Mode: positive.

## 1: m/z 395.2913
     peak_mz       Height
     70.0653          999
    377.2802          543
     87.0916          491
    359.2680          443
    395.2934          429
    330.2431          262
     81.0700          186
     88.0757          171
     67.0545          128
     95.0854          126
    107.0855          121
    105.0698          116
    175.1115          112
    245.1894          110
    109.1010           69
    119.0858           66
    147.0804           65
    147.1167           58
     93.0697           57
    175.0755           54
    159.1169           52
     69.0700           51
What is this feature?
Ion C22H39N2O4+, likely [M+H]+ of C22H38N2O4; structure open. Confidence 0.82. Observed at 269 s.
Assigned peaks: 67.0545 C5H7+; 69.0700 C5H9+; 70.0653 C4H8N+; 81.0700 C6H9+; 87.0916 C4H11N2+; 88.0757 C4H10NO+; 93.0697 C7H9+; 95.0854 C7H11+; 105.0698 C8H9+; 107.0855 C8H11+; 109.1010 C8H13+; 119.0858 C9H11+; 147.0804 C10H11O+; 147.1167 C11H15+; 159.1169 C12H15+; 175.0755 C11H11O2+; 175.1115 C12H15O+; 245.1894 C17H25O+; 330.2431 C21H32NO2+; 359.2680 C22H35N2O2+; 377.2802 C22H37N2O3+; 395.2934 C22H39N2O4+ (precursor)

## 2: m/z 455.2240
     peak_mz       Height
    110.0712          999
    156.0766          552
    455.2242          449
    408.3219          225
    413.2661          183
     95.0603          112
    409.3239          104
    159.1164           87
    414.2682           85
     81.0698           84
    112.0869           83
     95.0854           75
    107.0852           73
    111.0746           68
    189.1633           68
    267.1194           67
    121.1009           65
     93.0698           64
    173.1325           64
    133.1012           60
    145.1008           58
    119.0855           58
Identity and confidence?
Fragments with one fitting formula: 173.1325 C13H17+, 159.1164 C12H15+, 156.0766 C6H10N3O2+, 145.1008 C11H13+, 133.1012 C10H13+, 121.1009 C9H13+, 119.0855 C9H11+, 112.0869 C5H10N3+, 110.0712 C5H8N3+, 107.0852 C8H11+, 95.0854 C7H11+, 95.0603 C5H7N2+, 93.0698 C7H9+, 81.0698 C6H9+. Commonly read as 110.0712 (histidine immonium), though other structures fit. Ranked ion formulas (unconfirmed): C19H31N6O7+ (score 0.08, explains 75%). Observed at 261 s.

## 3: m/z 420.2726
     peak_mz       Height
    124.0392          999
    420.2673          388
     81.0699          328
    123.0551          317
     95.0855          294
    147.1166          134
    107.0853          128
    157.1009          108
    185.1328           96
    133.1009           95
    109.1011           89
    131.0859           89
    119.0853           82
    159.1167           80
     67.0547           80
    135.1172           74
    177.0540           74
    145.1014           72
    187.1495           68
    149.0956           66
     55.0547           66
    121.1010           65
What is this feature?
Fragments with one fitting formula: 159.1167 C12H15+, 157.1009 C12H13+, 147.1166 C11H15+, 145.1014 C11H13+, 135.1172 C10H15+, 133.1009 C10H13+, 131.0859 C10H11+, 124.0392 C6H6NO2+, 123.0551 C6H7N2O+, 121.1010 C9H13+, 119.0853 C9H11+, 109.1011 C8H13+, 107.0853 C8H11+, 95.0855 C7H11+, 81.0699 C6H9+, 67.0547 C5H7+, 55.0547 C4H7+. Observed at 269 s.

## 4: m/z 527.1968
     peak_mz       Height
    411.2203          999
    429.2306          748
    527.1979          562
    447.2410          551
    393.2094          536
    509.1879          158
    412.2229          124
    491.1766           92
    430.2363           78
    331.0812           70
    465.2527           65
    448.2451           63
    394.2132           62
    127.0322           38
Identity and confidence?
Mass differences fit H2O to 509.1879, SO3 to 447.2410. Ranked ion formulas (unconfirmed): C25H36ClN2O6S+ (score 0.13, explains 87%). Observed at 257 s.

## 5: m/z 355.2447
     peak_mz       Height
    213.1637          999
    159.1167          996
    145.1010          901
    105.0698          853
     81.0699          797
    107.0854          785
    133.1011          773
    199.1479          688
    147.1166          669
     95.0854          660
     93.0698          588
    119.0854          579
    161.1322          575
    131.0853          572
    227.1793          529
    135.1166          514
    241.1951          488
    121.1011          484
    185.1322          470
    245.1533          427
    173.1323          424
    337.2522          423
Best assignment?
Fragments with one fitting formula: 173.1323 C13H17+, 161.1322 C12H17+, 159.1167 C12H15+, 147.1166 C11H15+, 145.1010 C11H13+, 135.1166 C10H15+, 133.1011 C10H13+, 131.0853 C10H11+, 121.1011 C9H13+, 119.0854 C9H11+, 107.0854 C8H11+, 105.0698 C8H9+, 95.0854 C7H11+, 93.0698 C7H9+, 81.0699 C6H9+. Ranked ion formulas (unconfirmed): C24H35S+ (score 0.35, explains 96%). Observed at 262 s.

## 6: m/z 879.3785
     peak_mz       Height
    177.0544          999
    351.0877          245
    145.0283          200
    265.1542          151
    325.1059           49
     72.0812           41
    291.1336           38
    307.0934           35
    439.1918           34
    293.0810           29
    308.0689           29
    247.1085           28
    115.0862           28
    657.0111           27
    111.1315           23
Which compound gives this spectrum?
Tentative composition C48H55N4O12+. Confidence 0.89. Observed at 268 s.
Assigned peaks: 72.0812 C4H10N+; 145.0283 C9H5O2+; 177.0544 C10H9O3+; 265.1542 C14H21N2O3+; 325.1059 C19H17O5+; 351.0877 C21H11N4O2+

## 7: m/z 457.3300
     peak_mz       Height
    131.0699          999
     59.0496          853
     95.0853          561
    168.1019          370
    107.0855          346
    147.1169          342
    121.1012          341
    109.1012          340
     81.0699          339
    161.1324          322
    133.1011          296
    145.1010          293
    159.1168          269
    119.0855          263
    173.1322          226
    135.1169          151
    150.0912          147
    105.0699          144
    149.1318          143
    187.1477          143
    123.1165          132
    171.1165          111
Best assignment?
Ion formula C29H45O4+; adduct and structure open. A better scan would help confirm this. Confidence 0.94. Observed at 256 s.
Assigned peaks: 59.0496 C3H7O+; 81.0699 C6H9+; 95.0853 C7H11+; 105.0699 C8H9+; 107.0855 C8H11+; 109.1012 C8H13+; 119.0855 C9H11+; 121.1012 C9H13+; 123.1165 C9H15+; 131.0699 C6H11O3+; 133.1011 C10H13+; 135.1169 C10H15+; 145.1010 C11H13+; 147.1169 C11H15+; 149.1318 C11H17+; 159.1168 C12H15+; 161.1324 C12H17+; 171.1165 C13H15+; 173.1322 C13H17+; 187.1477 C14H19+

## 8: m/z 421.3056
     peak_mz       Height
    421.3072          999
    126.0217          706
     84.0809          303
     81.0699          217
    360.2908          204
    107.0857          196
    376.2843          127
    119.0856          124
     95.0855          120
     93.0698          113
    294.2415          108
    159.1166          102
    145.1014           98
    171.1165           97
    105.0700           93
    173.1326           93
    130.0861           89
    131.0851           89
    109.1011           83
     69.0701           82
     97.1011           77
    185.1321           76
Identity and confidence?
Tentative composition C24H41N2O4+. Confidence 0.80. Observed at 254 s.
Assigned peaks: 69.0701 C5H9+; 81.0699 C6H9+; 84.0809 C5H10N+; 93.0698 C7H9+; 95.0855 C7H11+; 97.1011 C7H13+; 105.0700 C8H9+; 107.0857 C8H11+; 109.1011 C8H13+; 119.0856 C9H11+; 130.0861 C6H12NO2+; 131.0851 C10H11+; 145.1014 C11H13+; 159.1166 C12H15+; 171.1165 C13H15+; 173.1326 C13H17+; 185.1321 C14H17+; 294.2415 C18H32NO2+; 360.2908 C23H38NO2+; 376.2843 C23H38NO3+; 421.3072 C24H41N2O4+ (precursor)

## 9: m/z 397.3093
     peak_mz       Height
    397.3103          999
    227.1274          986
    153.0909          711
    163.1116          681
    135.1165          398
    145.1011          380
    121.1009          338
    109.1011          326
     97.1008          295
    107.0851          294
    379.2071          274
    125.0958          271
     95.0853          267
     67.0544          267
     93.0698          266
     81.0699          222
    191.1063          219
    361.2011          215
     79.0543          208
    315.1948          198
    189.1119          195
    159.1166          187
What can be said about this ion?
Ion formula C27H41O2+; adduct and structure open. Confidence 0.91. Observed at 260 s.
Assigned peaks: 67.0544 C5H7+; 79.0543 C6H7+; 81.0699 C6H9+; 93.0698 C7H9+; 95.0853 C7H11+; 97.1008 C7H13+; 107.0851 C8H11+; 109.1011 C8H13+; 121.1009 C9H13+; 125.0958 C8H13O+; 135.1165 C10H15+; 145.1011 C11H13+; 153.0909 C9H13O2+; 159.1166 C12H15+; 163.1116 C11H15O+; 191.1063 C12H15O2+; 397.3103 C27H41O2+ (precursor)

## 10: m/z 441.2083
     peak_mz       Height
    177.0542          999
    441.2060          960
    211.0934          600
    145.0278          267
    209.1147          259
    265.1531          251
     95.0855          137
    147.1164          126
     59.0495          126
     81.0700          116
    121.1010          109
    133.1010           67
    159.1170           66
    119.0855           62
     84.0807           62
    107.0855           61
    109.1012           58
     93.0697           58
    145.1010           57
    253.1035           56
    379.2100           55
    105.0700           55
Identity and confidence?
Fragments with one fitting formula: 159.1170 C12H15+, 147.1164 C11H15+, 145.1010 C11H13+, 133.1010 C10H13+, 121.1010 C9H13+, 119.0855 C9H11+, 109.1012 C8H13+, 107.0855 C8H11+, 105.0700 C8H9+, 95.0855 C7H11+, 93.0697 C7H9+, 84.0807 C5H10N+, 81.0700 C6H9+, 59.0495 C3H7O+. Ranked ion formulas (unconfirmed): C20H34NaO9+ (score 0.22, explains 90%). Observed at 256 s.

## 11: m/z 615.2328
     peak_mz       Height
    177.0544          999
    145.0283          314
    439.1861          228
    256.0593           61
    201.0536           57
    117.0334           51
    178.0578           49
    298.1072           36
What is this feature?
Tentative composition C34H35N2O9+. Confidence 0.78. Observed at 261 s.
Assigned peaks: 117.0334 C8H5O+; 145.0283 C9H5O2+; 177.0544 C10H9O3+; 201.0536 C12H9O3+; 256.0593 C14H10NO4+; 439.1861 C24H27N2O6+

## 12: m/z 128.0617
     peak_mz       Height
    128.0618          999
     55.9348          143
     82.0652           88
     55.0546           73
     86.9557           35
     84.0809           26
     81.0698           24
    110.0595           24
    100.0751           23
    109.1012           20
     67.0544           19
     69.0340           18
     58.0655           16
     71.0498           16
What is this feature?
Likely inorganic or metal-containing ion. A better scan would help confirm this. Confidence 0.77. Observed at 260 s.

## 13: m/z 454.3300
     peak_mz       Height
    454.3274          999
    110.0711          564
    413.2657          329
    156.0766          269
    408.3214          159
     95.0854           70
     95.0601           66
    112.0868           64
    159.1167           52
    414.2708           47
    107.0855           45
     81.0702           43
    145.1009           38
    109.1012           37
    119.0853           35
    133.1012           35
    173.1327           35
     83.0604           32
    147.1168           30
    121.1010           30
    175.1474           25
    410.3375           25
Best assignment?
Fragments with one fitting formula: 173.1327 C13H17+, 159.1167 C12H15+, 156.0766 C6H10N3O2+, 147.1168 C11H15+, 145.1009 C11H13+, 133.1012 C10H13+, 121.1010 C9H13+, 119.0853 C9H11+, 112.0868 C5H10N3+, 110.0711 C5H8N3+, 109.1012 C8H13+, 107.0855 C8H11+, 95.0854 C7H11+, 95.0601 C5H7N2+, 83.0604 C4H7N2+, 81.0702 C6H9+. Commonly read as 110.0711 (histidine immonium), though other structures fit. Observed at 259 s.

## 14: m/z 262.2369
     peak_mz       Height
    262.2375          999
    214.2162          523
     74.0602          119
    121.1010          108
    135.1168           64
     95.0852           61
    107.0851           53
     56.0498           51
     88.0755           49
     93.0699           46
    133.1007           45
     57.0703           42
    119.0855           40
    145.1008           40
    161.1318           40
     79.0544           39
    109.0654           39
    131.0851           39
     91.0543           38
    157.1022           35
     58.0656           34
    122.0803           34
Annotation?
Tentative composition C14H32NO3+. A better scan would help confirm this. Confidence 0.80. Observed at 265 s.
Assigned peaks: 56.0498 C3H6N+; 57.0703 C4H9+; 58.0656 C3H8N+; 74.0602 C3H8NO+; 79.0544 C6H7+; 88.0755 C4H10NO+; 91.0543 C7H7+; 93.0699 C7H9+; 95.0852 C7H11+; 107.0851 C8H11+; 109.0654 C7H9O+; 119.0855 C9H11+; 121.1010 C9H13+; 122.0803 C4H12NO3+; 133.1007 C10H13+; 135.1168 C10H15+; 214.2162 C13H28NO+; 262.2375 C14H32NO3+ (precursor)

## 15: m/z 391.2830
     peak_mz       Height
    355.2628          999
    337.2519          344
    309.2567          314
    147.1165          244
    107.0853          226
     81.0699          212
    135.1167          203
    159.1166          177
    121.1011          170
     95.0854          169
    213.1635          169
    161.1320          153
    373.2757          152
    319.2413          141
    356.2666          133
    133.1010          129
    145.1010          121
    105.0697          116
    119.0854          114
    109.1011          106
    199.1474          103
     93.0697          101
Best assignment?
Ion C24H39O4+, likely [M+H]+ of C24H38O4; structure open. Class: Steroids and steroid derivatives. Confidence 0.91. Observed at 256 s.
Assigned peaks: 81.0699 C6H9+; 93.0697 C7H9+; 95.0854 C7H11+; 105.0697 C8H9+; 107.0853 C8H11+; 109.1011 C8H13+; 119.0854 C9H11+; 121.1011 C9H13+; 133.1010 C10H13+; 135.1167 C10H15+; 145.1010 C11H13+; 147.1165 C11H15+; 159.1166 C12H15+; 161.1320 C12H17+; 199.1474 C15H19+; 213.1635 C16H21+; 309.2567 C23H33+; 319.2413 C24H31+; 337.2519 C24H33O+; 355.2628 C24H35O2+
Candidates for C24H38O4 [M+H]+, with the chance of each: Apocholic acid, CC(CCC(=O)O)C1CCC2=C3CCC4CC(O)CCC4(C)C3CC(O)C21C, p=30%; CC(CCC(=O)O)C1CCC2C3CCC4CCCCC4(C)C3C(=O)C(O)C12C, p=8%; 3beta-Hydroxy-11-oxo-5beta-cholan-24-oic Acid, CC(CCC(=O)O)C1CCC2C3CCC4CC(O)CCC4(C)C3C(=O)CC12C, p=6%; 3a,7k-chenodeoxy-cholic-acid, CC(CCC(=O)O)C1CCC2C3C(=O)CC4CC(O)CCC4(C)C3CCC12C, p=4%; other, p=52%

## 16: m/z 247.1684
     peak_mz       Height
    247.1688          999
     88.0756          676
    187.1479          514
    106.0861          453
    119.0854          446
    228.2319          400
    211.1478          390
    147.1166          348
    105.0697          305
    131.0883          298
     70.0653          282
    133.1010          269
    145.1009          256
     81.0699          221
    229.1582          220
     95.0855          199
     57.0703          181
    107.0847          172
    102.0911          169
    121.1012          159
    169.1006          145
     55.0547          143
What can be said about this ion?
Mass differences fit H2O to 229.1582, 2 H2O to 211.1478, C2H4O2 to 187.1479. Fragments with one fitting formula: 147.1166 C11H15+, 145.1009 C11H13+, 133.1010 C10H13+, 121.1012 C9H13+, 119.0854 C9H11+, 105.0697 C8H9+, 95.0855 C7H11+, 81.0699 C6H9+, 70.0653 C4H8N+, 57.0703 C4H9+, 55.0547 C4H7+. Commonly read as 70.0653 (proline immonium), though other structures fit. Observed at 257 s.

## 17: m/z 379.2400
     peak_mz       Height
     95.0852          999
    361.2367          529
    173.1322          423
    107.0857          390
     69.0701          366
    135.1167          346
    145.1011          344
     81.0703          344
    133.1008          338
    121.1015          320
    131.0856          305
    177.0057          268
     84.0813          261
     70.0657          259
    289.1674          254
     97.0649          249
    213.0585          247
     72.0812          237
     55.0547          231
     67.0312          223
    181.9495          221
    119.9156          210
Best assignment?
Fragments with one fitting formula: 173.1322 C13H17+, 145.1011 C11H13+, 135.1167 C10H15+, 133.1008 C10H13+, 131.0856 C10H11+, 121.1015 C9H13+, 107.0857 C8H11+, 97.0649 C6H9O+, 95.0852 C7H11+, 84.0813 C5H10N+, 81.0703 C6H9+, 72.0812 C4H10N+, 70.0657 C4H8N+, 69.0701 C5H9+, 55.0547 C4H7+. Commonly read as 84.0813 (lysine or pipecolate immonium), 70.0657 (proline immonium), though other structures fit. Observed at 255 s.

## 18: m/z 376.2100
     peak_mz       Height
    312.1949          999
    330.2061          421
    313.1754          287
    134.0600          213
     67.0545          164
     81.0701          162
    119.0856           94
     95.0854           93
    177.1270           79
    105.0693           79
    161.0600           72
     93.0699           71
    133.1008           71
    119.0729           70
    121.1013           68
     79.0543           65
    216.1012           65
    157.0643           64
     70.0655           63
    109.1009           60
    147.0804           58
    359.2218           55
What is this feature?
Tentative composition C21H30NO5+. Confidence 0.79. Observed at 254 s.
Assigned peaks: 67.0545 C5H7+; 70.0655 C4H8N+; 79.0543 C6H7+; 81.0701 C6H9+; 93.0699 C7H9+; 95.0854 C7H11+; 105.0693 C8H9+; 109.1009 C8H13+; 119.0856 C9H11+; 121.1013 C9H13+; 133.1008 C10H13+; 134.0600 C8H8NO+; 147.0804 C10H11O+; 157.0643 C11H9O+; 161.0600 C10H9O2+; 177.1270 C12H17O+; 216.1012 C13H14NO2+; 312.1949 C20H26NO2+; 330.2061 C20H28NO3+

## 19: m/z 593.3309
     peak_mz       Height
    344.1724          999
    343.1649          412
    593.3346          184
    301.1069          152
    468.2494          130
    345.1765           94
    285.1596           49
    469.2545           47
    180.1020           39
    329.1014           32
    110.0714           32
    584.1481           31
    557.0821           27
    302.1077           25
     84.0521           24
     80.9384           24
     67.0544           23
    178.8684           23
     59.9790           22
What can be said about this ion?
Ion C33H45N4O6+, likely [M+H]+ of C33H44N4O6; structure open. Class: Tetrapyrroles and derivatives. Confidence 0.72. Observed at 260 s.
Assigned peaks: 285.1596 C17H21N2O2+; 343.1649 C19H23N2O4+; 344.1724 C19H24N2O4+•; 468.2494 C26H34N3O5+; 593.3346 C33H45N4O6+ (precursor)
Candidates for C33H44N4O6 [M+H]+, with the chance of each: CCC1=C(C)C(Cc2[nH]c(C=C3N=C(CC4NC(=O)C(C)C4CC)C(C)=C3CCC(=O)O)c(CCC(=O)O)c2C)NC1=O (in silico), p=16%; other, p=84%

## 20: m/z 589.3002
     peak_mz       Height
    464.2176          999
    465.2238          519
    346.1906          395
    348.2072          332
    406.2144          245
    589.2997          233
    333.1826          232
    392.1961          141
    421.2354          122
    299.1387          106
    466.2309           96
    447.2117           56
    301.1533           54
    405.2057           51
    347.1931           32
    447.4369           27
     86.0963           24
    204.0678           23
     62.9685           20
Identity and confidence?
Ion C33H41N4O6+, likely [M+H]+ of C33H40N4O6; structure open. Class: Tetrapyrroles and derivatives. Confidence 0.83. Observed at 262 s.
Assigned peaks: 299.1387 C17H19N2O3+; 301.1533 C17H21N2O3+; 333.1826 C21H23N3O+•; 346.1906 C22H24N3O+; 348.2072 C22H26N3O+; 392.1961 C23H26N3O3+; 405.2057 C26H29O4+; 464.2176 C26H30N3O5+; 465.2238 C26H31N3O5+•; 589.2997 C33H41N4O6+ (precursor)
Candidates for C33H40N4O6 [M+H]+, with the chance of each: CC=C1C(=CC2=NC(=Cc3[nH]c(CC4NC(=O)C(CC)=C4C)c(C)c3CCC(=O)O)C(CCC(=O)O)=C2C)NC(=O)C1C (in silico), p=10%; other, p=90%

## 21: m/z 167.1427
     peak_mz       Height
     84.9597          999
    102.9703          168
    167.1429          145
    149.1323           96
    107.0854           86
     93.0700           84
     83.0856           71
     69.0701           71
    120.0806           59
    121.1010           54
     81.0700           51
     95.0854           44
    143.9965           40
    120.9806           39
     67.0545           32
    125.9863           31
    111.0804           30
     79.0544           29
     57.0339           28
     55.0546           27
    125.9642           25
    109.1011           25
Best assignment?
Ion formula C11H19O+; adduct and structure open. Some main peaks are unassigned, so the spectrum may be mixed. Observed at 266 s.

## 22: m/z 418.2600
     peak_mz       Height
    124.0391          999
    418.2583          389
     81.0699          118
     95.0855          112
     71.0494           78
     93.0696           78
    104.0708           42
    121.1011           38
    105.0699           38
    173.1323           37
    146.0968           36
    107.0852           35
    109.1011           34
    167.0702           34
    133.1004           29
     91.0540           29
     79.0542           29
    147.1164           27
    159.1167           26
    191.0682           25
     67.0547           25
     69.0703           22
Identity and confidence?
Ranked ion formulas (unconfirmed): C21H40NO5S+ (score 0.55, explains 97%). Top candidate: [M+H]+ of C21H39NO5S. Under C21H40NO5S+: fragments: 124.0391 C6H6NO2+, 104.0708 C4H10NO2+, 95.0855 C7H11+, 93.0696 C7H9+, 81.0699 C6H9+, 71.0494 C4H7O+. Observed at 260 s.

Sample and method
Organism: Mus musculus
Instrument: Q Exactive
Strain: C57BL/6N
Latitude and longitude as deposited: 42.06 N, 87.67 W
Time: necropsy
Extract: methanol-water (1:1)
Sleep: sleep deprivation
Material: stool
Treatment: MV
Method: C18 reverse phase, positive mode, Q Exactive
Data set: ONR Primary - Stool
